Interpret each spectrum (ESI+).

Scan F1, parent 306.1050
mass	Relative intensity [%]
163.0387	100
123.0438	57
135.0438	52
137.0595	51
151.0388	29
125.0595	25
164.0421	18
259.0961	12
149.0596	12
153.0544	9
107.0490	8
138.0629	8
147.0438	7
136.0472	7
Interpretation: Small ions: 153.0544 C8H9O3+, 125.0595 C7H9O2+, 123.0438 C7H7O2+, 107.0490 C7H7O+. Elutes at 9.2 min.

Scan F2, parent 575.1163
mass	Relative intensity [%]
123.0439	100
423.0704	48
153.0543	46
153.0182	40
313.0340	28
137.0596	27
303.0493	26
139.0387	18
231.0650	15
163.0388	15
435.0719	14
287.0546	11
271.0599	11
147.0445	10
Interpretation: Tentative composition C30H23O12+. Elutes at 9.2 min.
Chance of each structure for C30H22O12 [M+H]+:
O=C1Oc2cc(O)c3c(c2C12c1c(O)cc(O)cc1OC2c1ccc(O)c(O)c1)OC(c1ccc(O)c(O)c1)C(O)C3, p=0.10
not listed, p=0.90
Peak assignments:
123.0439 = C7H7O2+
137.0596 = C8H9O2+
139.0387 = C7H7O3+
147.0445 = C9H7O2+
153.0182 = C7H5O4+
153.0543 = C8H9O3+
163.0388 = C9H7O3+
231.0650 = C13H11O4+
271.0599 = C15H11O5+
287.0546 = C15H11O6+
303.0493 = C15H11O7+
313.0340 = C16H9O7+
423.0704 = C22H15O9+ (loss of C8H8O3)
435.0719 = C23H15O9+ (loss of C7H8O3)

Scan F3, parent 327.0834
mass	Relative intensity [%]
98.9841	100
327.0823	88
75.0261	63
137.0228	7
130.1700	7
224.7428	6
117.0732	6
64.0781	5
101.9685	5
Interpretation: Ion C16H16NaO6+, likely [M+Na]+ of C16H16O6; structure open. This ion alone may not settle the call. Elutes at 9.3 min.
Peak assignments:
137.0228 = C7H5O3+ (loss of C9H11NaO3)
327.0823 = precursor

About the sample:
Organisms in the study include: Bacteria, Fungi
Acquired on: Q Exactive Plus
Preparation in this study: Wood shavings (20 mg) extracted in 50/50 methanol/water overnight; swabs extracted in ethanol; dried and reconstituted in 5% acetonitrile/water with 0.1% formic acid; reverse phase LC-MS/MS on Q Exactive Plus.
Material: wood shavings extract
Method: reverse phase LC-MS/MS, Q Exactive Plus
Extract: 50% methanol soak
Data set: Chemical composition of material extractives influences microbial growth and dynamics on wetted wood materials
